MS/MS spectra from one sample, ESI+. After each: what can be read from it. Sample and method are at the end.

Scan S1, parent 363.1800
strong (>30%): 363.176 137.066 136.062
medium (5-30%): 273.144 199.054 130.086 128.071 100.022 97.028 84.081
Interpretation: Low-mass fragments fit 136.062 C5H6N5+, 130.086 C6H12NO2+, 128.071 C6H10NO2+, 97.028 C5H5O2+, 84.081 C5H10N+. Commonly read as 136.062 (protonated adenine), 84.081 (lysine or pipecolate immonium), though other structures fit. Retention time: 19 s.

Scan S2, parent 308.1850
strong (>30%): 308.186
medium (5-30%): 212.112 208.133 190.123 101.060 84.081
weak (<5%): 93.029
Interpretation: Best ion formula, uncertain: C17H26NO4+. Confidence 0.77. Retention time: 155 s.
Fragment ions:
- 84.081 = C5H10N+
- 101.060 = C5H9O2+
- 190.123 = C12H16NO+
- 208.133 = C12H18NO2+
- 308.186 = precursor

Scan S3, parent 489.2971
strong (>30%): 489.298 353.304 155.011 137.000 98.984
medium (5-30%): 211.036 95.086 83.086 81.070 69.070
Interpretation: Best ion formula, uncertain: C30H42NaO4+. Another ion of the same compound would help confirm this. Confidence 0.76. Retention time: 421 s.
Fragment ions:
- 69.070 = C5H9+
- 81.070 = C6H9+
- 83.086 = C6H11+
- 95.086 = C7H11+
- 211.036 = C11H8NaO3+
- 489.298 = precursor

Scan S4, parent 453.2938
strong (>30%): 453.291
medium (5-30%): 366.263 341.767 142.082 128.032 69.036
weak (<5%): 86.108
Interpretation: Best ion formula, uncertain: C22H42N2NaO6+. This scan alone may not settle the call. Confidence 0.88. Retention time: 377 s.
Fragment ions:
- 128.032 = C3H7NNaO3+
- 453.291 = precursor

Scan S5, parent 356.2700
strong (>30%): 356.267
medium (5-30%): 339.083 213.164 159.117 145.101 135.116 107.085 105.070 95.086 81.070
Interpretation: Low-mass fragments fit 159.117 C12H15+, 145.101 C11H13+, 135.116 C10H15+, 107.085 C8H11+, 105.070 C8H9+, 95.086 C7H11+, 81.070 C6H9+. Ranked ion formulas (unconfirmed): C22H34N3O+ (71% of fragment height). Retention time: 245 s.

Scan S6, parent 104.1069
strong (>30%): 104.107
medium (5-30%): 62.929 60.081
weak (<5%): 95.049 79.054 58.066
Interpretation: Likely Choline, C[N+](C)(C)CCO or a close isomer (C5H14NO, [M]+). Likely class: Organonitrogen compounds. Confidence 0.83. Retention time: 412 s.
Structure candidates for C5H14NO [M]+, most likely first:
- Choline, C[N+](C)(C)CCO, p=46%
- none of these, p=54%
Fragment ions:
- 58.066 = C3H8N+ (C2H6O lost)
- 60.081 = C3H10N+ (C2H4O lost)
- 104.107 = precursor

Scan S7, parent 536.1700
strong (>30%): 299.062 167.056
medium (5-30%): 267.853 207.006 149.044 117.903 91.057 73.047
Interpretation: Reads as siloxane background ion. Confidence 0.95. Retention time: 600 s.

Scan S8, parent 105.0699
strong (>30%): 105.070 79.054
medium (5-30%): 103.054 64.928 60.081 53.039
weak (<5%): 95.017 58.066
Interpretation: The ion is C8H9+. Retention time: 429 s.

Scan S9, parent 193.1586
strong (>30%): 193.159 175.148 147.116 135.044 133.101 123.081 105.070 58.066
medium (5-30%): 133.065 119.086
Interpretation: The ion is C13H21O+. Confidence 0.99. Retention time: 255 s.
Fragment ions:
- 105.070 = C8H9+ (C5H12O lost)
- 119.086 = C9H11+ (C4H10O lost)
- 123.081 = C8H11O+ (C5H10 lost)
- 133.101 = C10H13+ (C3H8O lost)
- 147.116 = C11H15+ (C2H6O lost)
- 175.148 = C13H19+ (H2O lost)
- 193.159 = precursor

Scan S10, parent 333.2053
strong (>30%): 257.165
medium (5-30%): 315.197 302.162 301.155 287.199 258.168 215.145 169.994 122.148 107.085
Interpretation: The ion is C20H29O4+. This scan alone may not settle the call. Much of the strong signal is not assigned to this ion. Retention time: 232 s.

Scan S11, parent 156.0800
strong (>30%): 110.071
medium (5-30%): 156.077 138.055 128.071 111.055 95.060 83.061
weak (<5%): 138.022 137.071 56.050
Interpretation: Not annotated. Retention time: 19 s.

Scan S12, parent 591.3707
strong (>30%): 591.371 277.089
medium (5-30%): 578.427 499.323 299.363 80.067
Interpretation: Ranked ion formulas (unconfirmed): C34H55O6S+ (67% of fragment height). Retention time: 371 s.

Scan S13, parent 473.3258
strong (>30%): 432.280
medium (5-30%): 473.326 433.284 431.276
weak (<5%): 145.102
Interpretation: Best ion formula, uncertain: C27H46NaO5+. Much of the strong signal is not assigned to this ion. Retention time: 270 s.

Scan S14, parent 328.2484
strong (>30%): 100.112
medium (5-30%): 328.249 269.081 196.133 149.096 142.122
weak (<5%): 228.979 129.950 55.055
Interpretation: Best ion formula, uncertain: C18H34NO4+. Confidence 0.74. Retention time: 245 s.
Fragment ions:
- 55.055 = C4H7+
- 100.112 = C6H14N+
- 142.122 = C8H16NO+
- 149.096 = C10H13O+
- 196.133 = C11H18NO2+
- 328.249 = precursor

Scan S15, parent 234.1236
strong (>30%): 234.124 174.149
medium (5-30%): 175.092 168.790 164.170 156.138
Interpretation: Low-mass fragments fit 174.149 C9H20NO2+, 156.138 C9H18NO+. Retention time: 115 s.

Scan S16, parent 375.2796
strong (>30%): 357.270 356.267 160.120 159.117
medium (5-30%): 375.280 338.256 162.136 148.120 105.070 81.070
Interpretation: Neutral losses: H2O to 357.270. Low-mass fragments fit 159.117 C12H15+, 105.070 C8H9+, 81.070 C6H9+. Retention time: 280 s.

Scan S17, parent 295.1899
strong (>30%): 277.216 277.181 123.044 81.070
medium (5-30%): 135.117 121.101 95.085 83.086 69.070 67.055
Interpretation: Ion C17H27O4+, likely [M+H]+ of C17H26O4; structure open. Confidence 0.85. Retention time: 306 s.
Structure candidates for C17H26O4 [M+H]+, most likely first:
- O=C(O)CCCCCCCCCCc1cc(O)cc(O)c1 (in silico), p=17%
- 11-(3,4-dihydroxyphenyl)undecanoic acid, O=C(O)CCCCCCCCCCc1ccc(O)c(O)c1, p=8%
- none of these, p=75%
Fragment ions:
- 67.055 = C5H7+
- 69.070 = C5H9+
- 81.070 = C6H9+
- 83.086 = C6H11+
- 95.085 = C7H11+
- 121.101 = C9H13+
- 123.044 = C7H7O2+
- 135.117 = C10H15+

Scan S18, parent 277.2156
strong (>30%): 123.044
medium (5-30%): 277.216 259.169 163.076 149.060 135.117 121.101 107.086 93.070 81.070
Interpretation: The ion is C18H29O2+. This scan alone may not settle the call. Confidence 0.94. Retention time: 305 s.
Fragment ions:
- 81.070 = C6H9+
- 93.070 = C7H9+
- 107.086 = C8H11+
- 121.101 = C9H13+
- 123.044 = C7H7O2+
- 135.117 = C10H15+
- 149.060 = C9H9O2+
- 163.076 = C10H11O2+
- 277.216 = precursor

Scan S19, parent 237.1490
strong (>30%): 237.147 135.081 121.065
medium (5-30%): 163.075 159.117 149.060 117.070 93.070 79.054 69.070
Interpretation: Ranked ion formulas (unconfirmed): C14H21O3+ (90% of fragment height). If C14H21O3+: fragment formulas: 163.075 C10H11O2+, 159.117 C12H15+, 149.060 C9H9O2+, 135.081 C9H11O+, 121.065 C8H9O+, 117.070 C9H9+, 93.070 C7H9+, 79.054 C6H7+, 69.070 C5H9+. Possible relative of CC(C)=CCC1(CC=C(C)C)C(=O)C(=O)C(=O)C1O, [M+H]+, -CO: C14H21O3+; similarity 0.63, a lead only. Retention time: 136 s.

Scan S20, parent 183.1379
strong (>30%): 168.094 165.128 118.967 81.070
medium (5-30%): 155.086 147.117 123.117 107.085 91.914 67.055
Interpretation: Ion C11H19O2+, likely [M+H]+ of C11H18O2; structure open. Confidence 0.81. Retention time: 321 s.
Structure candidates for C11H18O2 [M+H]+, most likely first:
- 6-(3-hexenyl)tetrahydro-2H-pyran-2-one, CCC=CCCC1CCCC(=O)O1, p=10%
- none of these, p=90%
Fragment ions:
- 67.055 = C5H7+
- 81.070 = C6H9+
- 107.085 = C8H11+ (C3H8O2 lost)
- 123.117 = C9H15+ (C2H4O2 lost)
- 147.117 = C11H15+ (2 H2O lost)
- 165.128 = C11H17O+ (H2O lost)

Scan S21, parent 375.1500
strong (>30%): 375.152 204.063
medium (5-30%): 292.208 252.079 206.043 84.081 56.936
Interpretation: Best ion formula, uncertain: C17H24N2NaO6+. Confidence 0.76. Retention time: 147 s.
Fragment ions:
- 84.081 = C5H10N+
- 204.063 = C9H11NNaO3+
- 206.043 = C8H9NNaO4+
- 252.079 = C16H12O3+•
- 375.152 = precursor

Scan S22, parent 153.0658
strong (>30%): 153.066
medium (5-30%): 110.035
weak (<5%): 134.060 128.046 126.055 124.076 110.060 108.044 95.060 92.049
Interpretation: The ion is C7H9N2O2+. Retention time: 24 s.

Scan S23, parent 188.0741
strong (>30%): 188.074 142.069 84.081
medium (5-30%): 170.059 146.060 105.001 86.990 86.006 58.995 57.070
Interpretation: Ion C8H14NO2S+, likely [M+H]+ of C8H13NO2S; structure open. Likely class: Carboxylic acids and derivatives. Confidence 0.90. Retention time: 90 s.
Structure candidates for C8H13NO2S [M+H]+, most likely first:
- 2-butan-2-yl-4,5-dihydro-1,3-thiazole-4-carboxylic acid, CCC(C)C1=NC(C(=O)O)CS1, p=34%
- CCCCC1=NC(C(=O)O)CS1 (in silico), p=11%
- none of these, p=55%
Fragment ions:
- 57.070 = C4H9+
- 58.995 = C2H3S+
- 84.081 = C5H10N+
- 86.006 = C3H4NS+
- 86.990 = C3H3OS+
- 105.001 = C3H5O2S+ (C5H9N lost)
- 142.069 = C7H12NS+ (CH2O2 lost)
- 188.074 = precursor

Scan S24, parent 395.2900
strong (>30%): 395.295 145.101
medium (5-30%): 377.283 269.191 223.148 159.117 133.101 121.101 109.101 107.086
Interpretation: Low-mass fragments fit 159.117 C12H15+, 145.101 C11H13+, 133.101 C10H13+, 121.101 C9H13+, 109.101 C8H13+, 107.086 C8H11+. Retention time: 289 s.

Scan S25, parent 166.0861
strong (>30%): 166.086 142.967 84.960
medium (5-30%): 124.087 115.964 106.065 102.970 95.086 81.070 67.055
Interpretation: Ion C9H12NO2+, likely [M+H]+ of C9H11NO2; structure open. Retention time: 310 s.

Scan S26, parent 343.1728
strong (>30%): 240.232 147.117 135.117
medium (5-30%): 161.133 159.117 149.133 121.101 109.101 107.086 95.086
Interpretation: Best ion formula, uncertain: C21H27O2S+. Confidence 0.53. Retention time: 293 s.
Fragment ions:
- 95.086 = C7H11+
- 107.086 = C8H11+
- 109.101 = C8H13+
- 121.101 = C9H13+
- 135.117 = C10H15+
- 147.117 = C11H15+
- 149.133 = C11H17+
- 159.117 = C12H15+
- 161.133 = C12H17+

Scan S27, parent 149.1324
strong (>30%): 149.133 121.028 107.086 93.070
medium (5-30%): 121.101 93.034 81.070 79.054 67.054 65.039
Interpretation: The ion is C11H17+. Confidence 1.00. Retention time: 404 s.
Fragment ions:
- 65.039 = C5H5+ (C6H12 lost)
- 67.054 = C5H7+ (C6H10 lost)
- 79.054 = C6H7+ (C5H10 lost)
- 81.070 = C6H9+ (C5H8 lost)
- 93.070 = C7H9+ (C4H8 lost)
- 107.086 = C8H11+ (C3H6 lost)
- 121.101 = C9H13+ (C2H4 lost)
- 149.133 = precursor

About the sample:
Species: Mus musculus
Acquired on: Q Exactive
Study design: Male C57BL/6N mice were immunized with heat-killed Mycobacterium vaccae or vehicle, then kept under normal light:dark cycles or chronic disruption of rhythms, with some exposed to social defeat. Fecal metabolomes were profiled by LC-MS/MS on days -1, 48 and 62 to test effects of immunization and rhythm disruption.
Setting: normal light:dark cycle
Social defeat: SHC
Strain: C57BL/6N
Treatment: vehicle (borate-buffered saline)
Time: day 48
Method: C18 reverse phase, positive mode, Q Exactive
Material: feces
Latitude and longitude as deposited: 40.10 N, 107.25 W
Project: ONR Primary - Stool
Keywords: GNPS, stool, sleep, metabolomics
